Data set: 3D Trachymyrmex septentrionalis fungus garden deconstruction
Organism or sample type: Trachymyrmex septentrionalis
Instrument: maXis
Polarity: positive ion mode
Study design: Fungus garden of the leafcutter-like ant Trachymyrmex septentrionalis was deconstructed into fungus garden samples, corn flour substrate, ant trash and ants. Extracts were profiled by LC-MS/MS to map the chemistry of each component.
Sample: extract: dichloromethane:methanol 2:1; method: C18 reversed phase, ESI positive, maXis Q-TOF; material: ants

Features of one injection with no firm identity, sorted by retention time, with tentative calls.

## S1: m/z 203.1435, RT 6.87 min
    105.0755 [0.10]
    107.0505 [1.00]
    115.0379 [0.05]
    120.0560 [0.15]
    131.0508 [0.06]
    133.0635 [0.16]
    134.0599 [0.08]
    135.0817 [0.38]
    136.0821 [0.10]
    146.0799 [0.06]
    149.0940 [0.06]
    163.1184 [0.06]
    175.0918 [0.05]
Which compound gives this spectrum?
Ion C14H19O+, likely [M+H]+ of C14H18O; structure open. This scan alone may not settle the call. Confidence 0.71.
Peak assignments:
  107.0505 = C7H7O+
  131.0508 = C9H7O+
  135.0817 = C9H11O+

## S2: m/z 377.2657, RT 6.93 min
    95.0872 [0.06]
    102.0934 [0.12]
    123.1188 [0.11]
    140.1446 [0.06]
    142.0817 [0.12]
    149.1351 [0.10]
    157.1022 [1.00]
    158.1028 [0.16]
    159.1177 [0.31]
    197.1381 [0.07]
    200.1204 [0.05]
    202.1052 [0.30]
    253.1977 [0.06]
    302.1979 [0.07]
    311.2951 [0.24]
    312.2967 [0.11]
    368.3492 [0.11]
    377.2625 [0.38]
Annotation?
Probably MG 18:2, C21H38O4, as [M+Na]+. Another ion of the same compound would help confirm this. Confidence 0.90.
Peak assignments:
  157.1022 = C12H13+
  159.1177 = C12H15+
  253.1977 = C19H25+

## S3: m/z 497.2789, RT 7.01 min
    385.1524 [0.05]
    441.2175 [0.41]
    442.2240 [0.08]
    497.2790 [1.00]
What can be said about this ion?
[M+H]+ of C24H40N4O5S; best candidate, uncertain: Cc1c(C)c(S(=O)(=O)NC(N)=NCCCC(N)C(=O)OC(C)(C)C)c(C)c2c1OC(C)(C)CC2. This scan alone may not settle the call. Confidence 0.54.
Peak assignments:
  385.1524 = C16H25N4O5S+
  441.2175 = C20H33N4O5S+
  442.2240 = C20H34N4O5S+•
  497.2790 = C24H41N4O5S+ precursor
Candidates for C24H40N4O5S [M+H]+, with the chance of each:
  Cc1c(C)c(S(=O)(=O)NC(N)=NCCCC(N)C(=O)OC(C)(C)C)c(C)c2c1OC(C)(C)CC2 (0.54)
  not listed (0.46)

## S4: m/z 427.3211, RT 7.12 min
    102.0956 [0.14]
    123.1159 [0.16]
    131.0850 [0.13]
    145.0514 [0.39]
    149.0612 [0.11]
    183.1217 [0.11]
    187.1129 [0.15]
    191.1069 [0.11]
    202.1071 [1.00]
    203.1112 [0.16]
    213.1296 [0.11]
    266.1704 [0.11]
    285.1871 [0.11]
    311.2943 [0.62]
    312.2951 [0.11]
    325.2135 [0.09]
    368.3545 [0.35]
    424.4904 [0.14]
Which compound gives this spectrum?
Best ion formula, uncertain: C28H43O3+. This scan alone may not settle the call. Much of the strong signal is not assigned to this ion.

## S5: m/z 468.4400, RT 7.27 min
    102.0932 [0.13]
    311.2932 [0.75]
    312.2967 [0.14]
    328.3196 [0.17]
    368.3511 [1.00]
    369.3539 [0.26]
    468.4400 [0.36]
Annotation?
Tentatively CCCCCCCCCCCCCCCCCC(=O)OCCN1C(C)(C)CC(O)CC1(C)C or a related isomer (C29H57NO3, [M+H]+). Class: Fatty Acyls. Confidence 0.63.
Peak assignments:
  311.2932 = C20H39O2+
  368.3511 = C23H46NO2+
  468.4400 = C29H58NO3+ precursor
Candidates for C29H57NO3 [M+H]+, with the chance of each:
  CCCCCCCCCCCCCCCCCC(=O)OCCN1C(C)(C)CC(O)CC1(C)C (0.63)
  not listed (0.37)

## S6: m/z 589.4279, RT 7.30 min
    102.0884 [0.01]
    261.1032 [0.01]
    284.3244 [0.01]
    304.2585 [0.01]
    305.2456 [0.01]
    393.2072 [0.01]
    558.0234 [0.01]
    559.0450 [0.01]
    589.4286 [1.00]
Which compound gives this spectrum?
Best ion formula, uncertain: C30H62NaO9+.

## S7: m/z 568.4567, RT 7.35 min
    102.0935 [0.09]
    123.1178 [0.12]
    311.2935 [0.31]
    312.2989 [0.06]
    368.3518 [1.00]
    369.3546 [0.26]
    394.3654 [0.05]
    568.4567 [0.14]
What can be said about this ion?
Ion C33H62NO6+, likely [M+H]+ of C33H61NO6; structure open. Confidence 0.85.
Peak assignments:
  123.1178 = C9H15+
  311.2935 = C20H39O2+
  368.3518 = C23H46NO2+
  568.4567 = C33H62NO6+ precursor
Candidates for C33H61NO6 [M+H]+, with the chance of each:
  CCCCCCCCCCCCCCCCCC(=O)OCCN1C(C)(C)CC(OC(=O)CCC(=O)O)CC1(C)C (in silico) (0.21)
  not listed (0.79)

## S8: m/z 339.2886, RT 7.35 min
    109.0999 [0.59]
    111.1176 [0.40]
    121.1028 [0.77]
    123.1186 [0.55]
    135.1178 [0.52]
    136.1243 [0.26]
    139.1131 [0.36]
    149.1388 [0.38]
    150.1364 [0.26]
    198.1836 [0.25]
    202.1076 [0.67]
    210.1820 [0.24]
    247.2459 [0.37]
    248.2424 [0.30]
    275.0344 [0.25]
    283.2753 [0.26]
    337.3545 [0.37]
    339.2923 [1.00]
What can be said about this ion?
Ion formula C21H39O3+; adduct and structure open.

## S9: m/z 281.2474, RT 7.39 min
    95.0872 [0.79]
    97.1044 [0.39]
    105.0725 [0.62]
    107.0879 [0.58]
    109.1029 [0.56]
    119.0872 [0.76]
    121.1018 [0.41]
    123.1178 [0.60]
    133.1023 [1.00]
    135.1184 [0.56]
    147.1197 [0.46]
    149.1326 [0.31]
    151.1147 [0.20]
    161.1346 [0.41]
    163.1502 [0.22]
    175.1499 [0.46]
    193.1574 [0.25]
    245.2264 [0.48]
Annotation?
Ion formula C18H33O2+; adduct and structure open. Another ion of the same compound would help confirm this. Much of the strong signal is not assigned to this ion.

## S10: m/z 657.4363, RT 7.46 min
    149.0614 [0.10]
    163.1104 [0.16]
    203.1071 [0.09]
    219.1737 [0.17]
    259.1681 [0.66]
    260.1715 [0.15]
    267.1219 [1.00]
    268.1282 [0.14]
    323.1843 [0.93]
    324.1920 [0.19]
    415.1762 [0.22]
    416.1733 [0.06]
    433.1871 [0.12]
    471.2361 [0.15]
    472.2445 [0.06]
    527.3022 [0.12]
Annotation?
[M+H]+ of C39H60O8; best candidate, uncertain: CC(C)(C)c1cc(CCC(=O)OCC(CO)(CO)COC(=O)CCc2cc(C(C)(C)C)c(O)c(C(C)(C)C)c2)cc(C(C)(C)C)c1O. Class: Benzene and substituted derivatives. Confidence 0.63.
Peak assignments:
  149.0614 = C9H9O2+
  203.1071 = C13H15O2+
  219.1737 = C15H23O+
  267.1219 = C14H19O5+
  323.1843 = C18H27O5+
  324.1920 = C18H28O5+•
  415.1762 = C23H27O7+
  433.1871 = C23H29O8+
  471.2361 = C27H35O7+
  527.3022 = C31H43O7+
Candidates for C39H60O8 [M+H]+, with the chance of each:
  CC(C)(C)c1cc(CCC(=O)OCC(CO)(CO)COC(=O)CCc2cc(C(C)(C)C)c(O)c(C(C)(C)C)c2)cc(C(C)(C)C)c1O (0.63)
  CC(C)(C)c1cc(CCC(=O)OCC(C)(COC(=O)CCc2cc(C(C)(C)C)c(O)c(C(C)(C)C)c2)C(O)O)cc(C(C)(C)C)c1O (0.07)
  not listed (0.30)

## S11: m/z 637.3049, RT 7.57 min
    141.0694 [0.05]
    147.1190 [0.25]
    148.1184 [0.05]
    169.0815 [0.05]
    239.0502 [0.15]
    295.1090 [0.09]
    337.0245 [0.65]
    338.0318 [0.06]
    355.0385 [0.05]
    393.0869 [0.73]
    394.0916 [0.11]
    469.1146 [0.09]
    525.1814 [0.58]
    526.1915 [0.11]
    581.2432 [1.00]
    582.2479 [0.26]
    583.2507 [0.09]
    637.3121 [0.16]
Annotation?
Best ion formula, uncertain: C33H51O8P2+. Confidence 0.58.
Peak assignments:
  141.0694 = C11H9+
  337.0245 = C11H15O8P2+
  393.0869 = C15H23O8P2+
  525.1814 = C25H35O8P2+
  526.1915 = C25H36O8P2+•
  581.2432 = C29H43O8P2+
  637.3121 = C33H51O8P2+ precursor
Candidates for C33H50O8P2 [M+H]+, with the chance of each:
  CC(C)(C)c1ccc(OP2(=O)OCC3(CO2)COP(=O)(Oc2ccc(C(C)(C)C)cc2C(C)(C)C)OC3)c(C(C)(C)C)c1 (0.47)
  not listed (0.53)

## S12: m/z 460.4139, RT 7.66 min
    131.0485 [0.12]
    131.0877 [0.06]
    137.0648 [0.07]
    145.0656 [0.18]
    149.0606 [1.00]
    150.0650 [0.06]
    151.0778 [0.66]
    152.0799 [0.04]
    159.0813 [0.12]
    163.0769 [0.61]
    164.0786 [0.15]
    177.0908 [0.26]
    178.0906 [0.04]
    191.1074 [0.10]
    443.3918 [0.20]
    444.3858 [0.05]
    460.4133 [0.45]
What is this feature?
Best ion formula, uncertain: C30H54NO2+. Confidence 0.83.
Peak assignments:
  131.0485 = C9H7O+
  145.0656 = C10H9O+
  149.0606 = C9H9O2+
  159.0813 = C11H11O+
  163.0769 = C10H11O2+
  177.0908 = C11H13O2+
  191.1074 = C12H15O2+
  443.3918 = C30H51O2+
  444.3858 = C29H50NO2+
  460.4133 = C30H54NO2+ precursor

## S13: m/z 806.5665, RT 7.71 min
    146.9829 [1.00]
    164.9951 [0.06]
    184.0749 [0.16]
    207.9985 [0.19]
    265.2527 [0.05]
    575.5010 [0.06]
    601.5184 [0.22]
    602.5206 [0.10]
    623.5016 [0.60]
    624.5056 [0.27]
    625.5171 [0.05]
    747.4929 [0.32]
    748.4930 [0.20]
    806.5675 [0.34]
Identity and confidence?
Best ion formula, uncertain: C44H82NNaO8P+. Class: Glycerophospholipids. Confidence 0.74.
Peak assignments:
  146.9829 = C2H5NaO4P+
  207.9985 = C3H8NNaO6P+
  747.4929 = C41H73NaO8P+
  748.4930 = C40H72NNaO8P+
  806.5675 = C44H82NNaO8P+ precursor

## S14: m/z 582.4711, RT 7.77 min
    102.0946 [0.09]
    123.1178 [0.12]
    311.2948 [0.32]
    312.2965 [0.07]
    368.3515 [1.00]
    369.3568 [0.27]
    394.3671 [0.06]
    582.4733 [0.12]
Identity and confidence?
Best ion formula, uncertain: C34H64NO6+. This scan alone may not settle the call. Confidence 0.89.
Peak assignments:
  123.1178 = C9H15+
  311.2948 = C20H39O2+
  368.3515 = C23H46NO2+
  394.3671 = C25H48NO2+
  582.4733 = C34H64NO6+ precursor

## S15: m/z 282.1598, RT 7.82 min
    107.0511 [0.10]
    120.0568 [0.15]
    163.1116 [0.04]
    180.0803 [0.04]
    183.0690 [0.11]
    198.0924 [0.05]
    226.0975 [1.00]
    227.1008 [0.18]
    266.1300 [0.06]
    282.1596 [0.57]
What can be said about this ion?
[M+H]+ of C17H19N3O; best candidate, uncertain: 2-(benzotriazol-2-yl)-6-tert-butyl-4-methylphenol, Cc1cc(-n2nc3ccccc3n2)c(O)c(C(C)(C)C)c1. Class: Azoles. Confidence 0.54.
Peak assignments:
  120.0568 = C6H6N3+
  163.1116 = C11H15O+
  180.0803 = C13H10N+
  183.0690 = C12H9NO+•
  198.0924 = C13H12NO+
  226.0975 = C13H12N3O+
  266.1300 = C16H16N3O+
  282.1596 = C17H20N3O+ precursor
Candidates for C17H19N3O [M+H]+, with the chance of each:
  2-(benzotriazol-2-yl)-6-tert-butyl-4-methylphenol, Cc1cc(-n2nc3ccccc3n2)c(O)c(C(C)(C)C)c1 (0.54)
  2-(benzotriazol-2-yl)-6-tert-butyl-3-methylphenol, Cc1ccc(C(C)(C)C)c(O)c1-n1nc2ccccc2n1 (0.05)
  2-(benzotriazol-2-yl)-4-tert-butyl-6-methylphenol, Cc1cc(C(C)(C)C)cc(-n2nc3ccccc3n2)c1O (0.03)
  2-(benzotriazol-2-yl)-5-tert-butyl-4-methylphenol, Cc1cc(-n2nc3ccccc3n2)c(O)cc1C(C)(C)C (0.03)
  not listed (0.35)

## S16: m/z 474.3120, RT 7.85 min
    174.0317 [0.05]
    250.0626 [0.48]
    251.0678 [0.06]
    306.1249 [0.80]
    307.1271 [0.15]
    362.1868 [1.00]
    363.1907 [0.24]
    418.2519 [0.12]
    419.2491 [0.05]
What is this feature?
Best ion formula, uncertain: C28H45NO3P+. Class: Benzene and substituted derivatives. Confidence 0.72.
Peak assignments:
  174.0317 = C6H9NO3P+
  250.0626 = C12H13NO3P+
  306.1249 = C16H21NO3P+
  362.1868 = C20H29NO3P+
  418.2519 = C24H37NO3P+
Candidates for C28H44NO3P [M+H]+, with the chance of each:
  CC(C)(C)c1ccc(OP(N)(=O)Oc2ccc(C(C)(C)C)cc2C(C)(C)C)c(C(C)(C)C)c1 (in silico) (0.18)
  not listed (0.82)

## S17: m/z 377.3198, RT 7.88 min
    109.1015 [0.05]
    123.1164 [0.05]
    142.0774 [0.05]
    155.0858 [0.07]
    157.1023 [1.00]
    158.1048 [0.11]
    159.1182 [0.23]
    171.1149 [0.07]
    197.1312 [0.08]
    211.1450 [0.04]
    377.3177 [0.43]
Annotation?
Best ion formula, uncertain: C28H41+. Confidence 0.75.
Peak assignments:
  109.1015 = C8H13+
  123.1164 = C9H15+
  155.0858 = C12H11+
  157.1023 = C12H13+
  159.1182 = C12H15+
  377.3177 = C28H41+ precursor

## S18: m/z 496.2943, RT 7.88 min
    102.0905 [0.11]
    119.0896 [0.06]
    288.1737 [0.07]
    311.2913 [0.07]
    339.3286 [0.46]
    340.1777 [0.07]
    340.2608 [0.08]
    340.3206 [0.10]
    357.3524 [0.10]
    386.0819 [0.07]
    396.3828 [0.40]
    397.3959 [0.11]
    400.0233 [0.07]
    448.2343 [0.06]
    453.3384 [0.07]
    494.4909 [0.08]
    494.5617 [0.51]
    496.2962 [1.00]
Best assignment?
Best ion formula, uncertain: C28H44NNaO3P+. Another ion of the same compound would help confirm this.

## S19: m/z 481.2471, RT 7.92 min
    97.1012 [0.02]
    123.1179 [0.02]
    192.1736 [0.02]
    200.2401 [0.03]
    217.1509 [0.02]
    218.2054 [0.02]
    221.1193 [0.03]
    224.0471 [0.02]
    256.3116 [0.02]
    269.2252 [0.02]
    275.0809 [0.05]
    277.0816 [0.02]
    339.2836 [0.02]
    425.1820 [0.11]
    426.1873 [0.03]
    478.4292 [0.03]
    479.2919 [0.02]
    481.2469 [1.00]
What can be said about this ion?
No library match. No confident formula. By mass alone: 123.1179 C9H15+, 97.1012 C7H13+.

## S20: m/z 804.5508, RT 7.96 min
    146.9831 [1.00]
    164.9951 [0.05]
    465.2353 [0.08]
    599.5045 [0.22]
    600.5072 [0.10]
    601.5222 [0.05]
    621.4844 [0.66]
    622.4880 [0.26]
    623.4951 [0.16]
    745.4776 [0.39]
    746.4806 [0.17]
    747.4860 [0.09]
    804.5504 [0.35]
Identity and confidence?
A weak lead: PC 36:4, C44H80NO8P, [M+Na]+. Confidence 0.59.
Peak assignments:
  146.9831 = C2H5NaO4P+
  745.4776 = C41H71NaO8P+
  804.5504 = C44H80NNaO8P+ precursor

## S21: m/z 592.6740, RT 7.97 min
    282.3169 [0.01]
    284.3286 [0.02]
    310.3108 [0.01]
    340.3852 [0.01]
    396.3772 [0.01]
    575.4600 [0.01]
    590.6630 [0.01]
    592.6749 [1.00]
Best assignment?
Best ion formula, uncertain: C41H86N+. This scan alone may not settle the call.

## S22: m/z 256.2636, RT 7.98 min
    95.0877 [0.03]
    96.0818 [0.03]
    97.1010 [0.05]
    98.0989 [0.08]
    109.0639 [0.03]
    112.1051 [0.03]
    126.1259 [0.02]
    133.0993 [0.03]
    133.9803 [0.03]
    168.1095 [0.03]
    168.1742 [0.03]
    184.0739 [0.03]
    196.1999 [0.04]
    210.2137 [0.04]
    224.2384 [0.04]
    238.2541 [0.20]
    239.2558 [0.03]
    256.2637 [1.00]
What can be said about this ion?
Ion C16H34NO+, likely [M+H]+ of C16H33NO; structure open.

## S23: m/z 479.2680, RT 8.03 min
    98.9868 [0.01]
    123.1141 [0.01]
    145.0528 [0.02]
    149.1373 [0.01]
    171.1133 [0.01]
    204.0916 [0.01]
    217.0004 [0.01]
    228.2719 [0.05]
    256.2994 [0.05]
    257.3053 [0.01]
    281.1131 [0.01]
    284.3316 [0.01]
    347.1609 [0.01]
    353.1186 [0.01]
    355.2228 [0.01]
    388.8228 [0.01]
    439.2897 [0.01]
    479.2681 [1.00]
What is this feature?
Best ion formula, uncertain: C28H41NaO3P+. Another ion of the same compound would help confirm this.

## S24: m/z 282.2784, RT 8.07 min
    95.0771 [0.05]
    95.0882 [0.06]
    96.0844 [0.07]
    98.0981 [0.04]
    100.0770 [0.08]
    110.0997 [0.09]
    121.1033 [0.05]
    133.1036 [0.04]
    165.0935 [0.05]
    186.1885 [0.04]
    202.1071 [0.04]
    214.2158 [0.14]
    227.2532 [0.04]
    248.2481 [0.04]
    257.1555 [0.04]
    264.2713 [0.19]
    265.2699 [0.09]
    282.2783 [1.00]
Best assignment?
Ion C18H36NO+, likely [M+H]+ of C18H35NO; structure open.

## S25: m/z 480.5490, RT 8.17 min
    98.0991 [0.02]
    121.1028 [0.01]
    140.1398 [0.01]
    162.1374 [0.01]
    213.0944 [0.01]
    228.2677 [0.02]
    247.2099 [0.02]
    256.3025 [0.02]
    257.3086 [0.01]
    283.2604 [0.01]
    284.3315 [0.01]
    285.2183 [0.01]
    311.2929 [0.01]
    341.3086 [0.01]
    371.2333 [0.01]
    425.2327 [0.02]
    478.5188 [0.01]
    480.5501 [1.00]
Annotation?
Best ion formula, uncertain: C33H70N+.
